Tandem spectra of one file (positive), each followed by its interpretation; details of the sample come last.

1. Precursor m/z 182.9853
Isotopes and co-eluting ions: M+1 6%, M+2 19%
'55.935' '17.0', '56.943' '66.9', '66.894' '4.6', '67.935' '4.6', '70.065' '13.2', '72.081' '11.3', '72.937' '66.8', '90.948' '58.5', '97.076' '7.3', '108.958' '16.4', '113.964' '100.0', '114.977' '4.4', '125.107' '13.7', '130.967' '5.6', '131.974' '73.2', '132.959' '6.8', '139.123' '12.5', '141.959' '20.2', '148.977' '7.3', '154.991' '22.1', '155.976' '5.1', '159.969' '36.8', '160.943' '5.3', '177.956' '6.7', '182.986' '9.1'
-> Likely inorganic or metal-containing ion. It comes off at 7.3 min. Energy setting: 57.

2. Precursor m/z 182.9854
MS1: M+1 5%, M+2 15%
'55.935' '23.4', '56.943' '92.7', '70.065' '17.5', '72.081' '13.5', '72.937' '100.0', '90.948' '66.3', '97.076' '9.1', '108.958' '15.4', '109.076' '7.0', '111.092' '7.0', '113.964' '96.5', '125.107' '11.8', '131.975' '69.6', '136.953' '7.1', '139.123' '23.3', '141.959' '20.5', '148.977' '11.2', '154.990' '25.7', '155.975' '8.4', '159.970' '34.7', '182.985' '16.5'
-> Likely inorganic or metal-containing ion. It comes off at 7.1 min. Energy setting: 57.

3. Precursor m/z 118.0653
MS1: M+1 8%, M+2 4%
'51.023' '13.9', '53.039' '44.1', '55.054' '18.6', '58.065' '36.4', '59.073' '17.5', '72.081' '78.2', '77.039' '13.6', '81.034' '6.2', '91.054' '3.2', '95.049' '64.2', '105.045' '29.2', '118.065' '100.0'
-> The ion is C8H8N+. It comes off at 7.2 min. Energy setting: 57.

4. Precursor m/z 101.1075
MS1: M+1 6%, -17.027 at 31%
'56.050' '5.2' = C3H6N+ (loss of C2H7N), '58.029' '3.8', '59.033' '4.1', '59.061' '5.6' = C2H7N2+ (loss of C3H6), '73.076' '6.2' = C3H9N2+ (loss of C2H4), '74.097' '6.6' = C4H12N+ (loss of HCN), '78.017' '3.3', '101.107' '100.0' = C5H13N2+ (precursor)
-> C5H13N2+; most likely C5H12N2 as [M+H]+. No structure assigned. Class: Organonitrogen compounds. It comes off at 7.3 min. Energy setting: 57.
Ranked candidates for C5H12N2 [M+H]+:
- N,N-diethylmethanimidamide, CCN(C=N)CC, p=0.10
- none of these, p=0.90

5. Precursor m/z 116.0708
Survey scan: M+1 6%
'70.065' '100.0' = C4H8N+ (loss of CH2O2), '116.071' '12.4' = C5H10NO2+ (precursor)
-> C5H10NO2+; most likely C5H9NO2 as [M+H]+. No structure assigned. Class: Carboxylic acids and derivatives. It comes off at 7.3 min. Energy setting: 57.
Ranked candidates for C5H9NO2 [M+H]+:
- Proline, O=C(O)C1CCCN1, p=0.34
- none of these, p=0.66

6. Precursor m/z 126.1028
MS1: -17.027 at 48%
'50.908' '40.1', '68.049' '38.4' = C4H6N+ (loss of C2H6N2), '98.072' '41.7' = C4H8N3+ (loss of C2H4), '126.103' '100.0' = C6H12N3+ (precursor)
-> C6H12N3+; most likely C6H11N3 as [M+H]+. No structure assigned. It comes off at 7.3 min. Energy setting: 57.
Ranked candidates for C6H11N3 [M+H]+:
- 1-Methylhistamine, Cn1cnc(CCN)c1, p=0.34
- 4-ethyl-5-methyl-1H-imidazol-2-amine, CCc1nc(N)[nH]c1C, p=0.03
- none of these, p=0.63

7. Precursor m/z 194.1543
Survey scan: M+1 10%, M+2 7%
'53.039' '0.9' = C4H5+, '55.018' '1.5' = C3H3O+, '55.055' '1.6' = C4H7+, '56.050' '0.9' = C3H6N+, '58.065' '2.0' = C3H8N+, '65.039' '0.5' = C5H5+, '67.054' '4.0' = C5H7+, '69.070' '0.7' = C5H9+, '70.065' '4.7' = C4H8N+, '79.054' '3.6' = C6H7+, '81.070' '3.4' = C6H9+, '84.045' '1.5' = C4H6NO+, '84.081' '2.0' = C5H10N+, '91.054' '2.1' = C7H7+, '93.070' '2.3' = C7H9+, '95.049' '1.5' = C6H7O+ (loss of C6H13N), '95.086' '1.7' = C7H11+ (loss of C5H9NO), '96.081' '0.6' = C6H10N+ (loss of C6H10O), '98.060' '2.0' = C5H8NO+ (loss of C7H12), '105.070' '0.7' = C8H9+ (loss of C4H11NO), '107.049' '4.6' = C7H7O+ (loss of C5H13N), '107.086' '0.9' = C8H11+ (loss of C4H9NO), '110.097' '0.7' = C7H12N+ (loss of C5H8O), '131.085' '0.7' = C10H11+ (loss of C2H9NO), '135.044' '5.8', '148.112' '0.6' = C10H14N+ (loss of C2H6O), '188.925' '1.0', '194.154' '100.0' = C12H20NO+ (precursor)
-> C12H20NO+; most likely C12H19NO as [M+H]+. No structure assigned. It comes off at 7.3 min. Energy setting: 57.
Ranked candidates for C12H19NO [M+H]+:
- 1-azatricyclo[7.3.1.05,13]tridecan-2-one, O=C1CCC2CCCC3CCCN1C32, p=0.17
- none of these, p=0.83

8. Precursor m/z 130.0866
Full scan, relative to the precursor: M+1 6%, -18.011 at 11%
'57.070' '11.7' = C4H9+ (loss of C2H3NO2), '62.913' '7.9', '84.044' '22.2' = C4H6NO+ (loss of C2H6O), '84.081' '100.0' = C5H10N+ (loss of CH2O2), '130.087' '12.9' = C6H12NO2+ (precursor)
-> C6H12NO2+; most likely C6H11NO2 as [M+H]+. No structure assigned. It comes off at 7.2 min. Energy setting: 57.
Ranked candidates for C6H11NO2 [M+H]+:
- cycloleucine, NC1(C(=O)O)CCCC1, p=0.34
- none of these, p=0.66

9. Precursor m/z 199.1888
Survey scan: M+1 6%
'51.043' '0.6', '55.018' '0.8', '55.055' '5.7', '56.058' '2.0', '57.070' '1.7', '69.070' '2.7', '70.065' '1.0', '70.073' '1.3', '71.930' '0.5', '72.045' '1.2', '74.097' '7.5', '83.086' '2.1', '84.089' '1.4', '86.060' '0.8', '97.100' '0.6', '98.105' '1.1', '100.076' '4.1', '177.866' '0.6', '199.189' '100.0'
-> Small ions: 74.097 C4H12N+. It comes off at 7.2 min. Energy setting: 57.

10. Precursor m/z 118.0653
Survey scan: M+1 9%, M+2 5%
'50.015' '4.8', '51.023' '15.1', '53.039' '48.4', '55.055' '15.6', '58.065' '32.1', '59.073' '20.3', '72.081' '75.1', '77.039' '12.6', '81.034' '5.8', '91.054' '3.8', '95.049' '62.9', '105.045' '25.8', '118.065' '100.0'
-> The ion is C8H8N+. It comes off at 7.3 min. Energy setting: 57.

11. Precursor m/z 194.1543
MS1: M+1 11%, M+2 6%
'53.039' '1.0' = C4H5+, '55.018' '1.3' = C3H3O+, '55.055' '1.2' = C4H7+, '56.050' '0.9' = C3H6N+, '58.065' '1.8' = C3H8N+, '65.039' '0.6' = C5H5+, '67.054' '3.6' = C5H7+, '69.070' '0.6' = C5H9+, '70.065' '4.3' = C4H8N+, '79.054' '3.0' = C6H7+, '81.070' '3.4' = C6H9+, '84.045' '1.9' = C4H6NO+, '84.081' '1.7' = C5H10N+, '91.054' '2.0' = C7H7+, '93.070' '2.2' = C7H9+, '95.049' '1.4' = C6H7O+ (loss of C6H13N), '95.086' '1.2' = C7H11+ (loss of C5H9NO), '96.081' '0.7' = C6H10N+ (loss of C6H10O), '98.060' '2.1' = C5H8NO+ (loss of C7H12), '98.097' '0.5' = C6H12N+ (loss of C6H8O), '105.070' '0.7' = C8H9+ (loss of C4H11NO), '107.049' '4.3' = C7H7O+ (loss of C5H13N), '107.086' '0.6' = C8H11+ (loss of C4H9NO), '135.044' '5.6', '170.913' '0.5', '176.144' '0.6' = C12H18N+ (loss of H2O), '188.925' '1.9', '194.154' '100.0' = C12H20NO+ (precursor)
-> C12H20NO+; most likely C12H19NO as [M+H]+. No structure assigned. It comes off at 7.3 min. Energy setting: 57.
Ranked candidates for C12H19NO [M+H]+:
- 1-azatricyclo[7.3.1.05,13]tridecan-2-one, O=C1CCC2CCCC3CCCN1C32, p=0.17
- none of these, p=0.83

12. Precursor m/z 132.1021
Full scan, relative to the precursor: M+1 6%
'69.070' '7.8' = C5H9+ (loss of CH5NO2), '86.097' '100.0' = C5H12N+ (loss of CH2O2), '90.903' '9.6'
-> [M+H]+ of C6H13NO2; a weak lead is Leucine, CC(C)CC(N)C(=O)O or something close to it. Class: Carboxylic acids and derivatives. It comes off at 7.3 min. Energy setting: 57.
Ranked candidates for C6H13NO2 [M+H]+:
- Leucine, CC(C)CC(N)C(=O)O, p=0.55
- Isoleucine, CCC(C)C(N)C(=O)O, p=0.09
- none of these, p=0.36

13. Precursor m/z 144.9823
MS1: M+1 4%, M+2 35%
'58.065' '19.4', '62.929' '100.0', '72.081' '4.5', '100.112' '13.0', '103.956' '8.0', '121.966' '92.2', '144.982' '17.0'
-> Likely inorganic or metal-containing ion. It comes off at 7.3 min. Energy setting: 57.

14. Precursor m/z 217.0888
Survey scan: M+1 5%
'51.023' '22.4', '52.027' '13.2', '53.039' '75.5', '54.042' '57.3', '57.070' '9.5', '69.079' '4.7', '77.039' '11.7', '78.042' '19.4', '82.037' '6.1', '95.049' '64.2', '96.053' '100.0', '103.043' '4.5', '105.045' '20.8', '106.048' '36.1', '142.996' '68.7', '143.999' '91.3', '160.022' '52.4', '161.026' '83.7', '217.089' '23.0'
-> Probably not a sample metabolite as such: magnesium adduct ion, MgC4H16N3O4Na+. It comes off at 7.2 min. Energy setting: 57.

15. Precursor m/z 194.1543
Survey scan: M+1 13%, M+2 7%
'53.039' '0.8' = C4H5+, '55.018' '1.2' = C3H3O+, '55.055' '1.7' = C4H7+, '56.050' '1.1' = C3H6N+, '58.065' '1.9' = C3H8N+, '67.054' '3.9' = C5H7+, '69.070' '0.8' = C5H9+, '70.065' '3.7' = C4H8N+, '79.054' '3.2' = C6H7+, '81.070' '3.1' = C6H9+, '82.065' '0.6' = C5H8N+, '84.045' '1.7' = C4H6NO+, '84.081' '2.2' = C5H10N+, '91.054' '2.0' = C7H7+, '93.070' '1.9' = C7H9+, '95.049' '1.1' = C6H7O+ (loss of C6H13N), '95.086' '1.2' = C7H11+ (loss of C5H9NO), '96.081' '0.8' = C6H10N+ (loss of C6H10O), '98.060' '2.5' = C5H8NO+ (loss of C7H12), '107.049' '4.0' = C7H7O+ (loss of C5H13N), '107.086' '0.6' = C8H11+ (loss of C4H9NO), '120.081' '0.6' = C8H10N+ (loss of C4H10O), '135.044' '6.0', '176.144' '0.7' = C12H18N+ (loss of H2O), '188.925' '2.1', '194.154' '100.0' = C12H20NO+ (precursor)
-> C12H20NO+; most likely C12H19NO as [M+H]+. No structure assigned. It comes off at 7.2 min. Energy setting: 57.
Ranked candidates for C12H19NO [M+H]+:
- 1-azatricyclo[7.3.1.05,13]tridecan-2-one, O=C1CCC2CCCC3CCCN1C32, p=0.17
- none of these, p=0.83

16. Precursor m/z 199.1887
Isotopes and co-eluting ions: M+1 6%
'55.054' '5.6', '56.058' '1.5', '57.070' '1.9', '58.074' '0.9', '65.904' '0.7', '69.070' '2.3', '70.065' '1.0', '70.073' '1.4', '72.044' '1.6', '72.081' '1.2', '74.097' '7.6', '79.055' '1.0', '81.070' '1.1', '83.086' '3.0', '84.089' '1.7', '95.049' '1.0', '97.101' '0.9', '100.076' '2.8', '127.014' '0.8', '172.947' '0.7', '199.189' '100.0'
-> Small ions: 74.097 C4H12N+. It comes off at 7.3 min. Energy setting: 57.

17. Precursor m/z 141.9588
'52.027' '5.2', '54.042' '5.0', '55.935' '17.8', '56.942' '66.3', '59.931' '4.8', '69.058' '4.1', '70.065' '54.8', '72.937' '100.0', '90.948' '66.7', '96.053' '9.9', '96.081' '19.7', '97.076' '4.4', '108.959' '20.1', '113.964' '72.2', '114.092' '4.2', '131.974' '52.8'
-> Likely inorganic or metal-containing ion. It comes off at 7.3 min. Energy setting: 57.

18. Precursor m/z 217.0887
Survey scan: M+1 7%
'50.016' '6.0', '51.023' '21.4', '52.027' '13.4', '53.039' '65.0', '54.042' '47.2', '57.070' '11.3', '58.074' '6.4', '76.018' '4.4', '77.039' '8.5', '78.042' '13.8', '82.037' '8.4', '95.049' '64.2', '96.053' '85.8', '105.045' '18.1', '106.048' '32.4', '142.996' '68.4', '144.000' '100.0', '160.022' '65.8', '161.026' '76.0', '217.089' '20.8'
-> Probably not a sample metabolite as such: magnesium adduct ion, MgC4H16N3O4Na+. It comes off at 7.2 min. Energy setting: 57.

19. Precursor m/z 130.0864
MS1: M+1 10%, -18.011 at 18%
'56.050' '12.4' = C3H6N+ (loss of C3H6O2), '57.070' '5.8' = C4H9+ (loss of C2H3NO2), '63.952' '7.0', '64.944' '5.5', '70.065' '8.7' = C4H8N+ (loss of C2H4O2), '84.044' '25.5' = C4H6NO+ (loss of C2H6O), '84.081' '100.0' = C5H10N+ (loss of CH2O2), '100.016' '6.4', '130.086' '14.0' = C6H12NO2+ (precursor)
-> Tentatively Pipecolic acid, O=C(O)C1CCCCN1 (C6H11NO2, [M+H]+). Class: Carboxylic acids and derivatives. It comes off at 7.3 min. Energy setting: 57.
Ranked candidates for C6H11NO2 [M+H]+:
- Pipecolic acid, O=C(O)C1CCCCN1, p=0.68
- none of these, p=0.32

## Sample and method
Species named by the depositors: Eggerthella lenta
Mass spectrometer: Thermo Q Exactive HF hybrid Orbitrap
Sample: material: Bacterial culture supernatant; time point: TP4; time: 56; sample: R_c_TP4i_3; strain: c; arg group: R
Dataset: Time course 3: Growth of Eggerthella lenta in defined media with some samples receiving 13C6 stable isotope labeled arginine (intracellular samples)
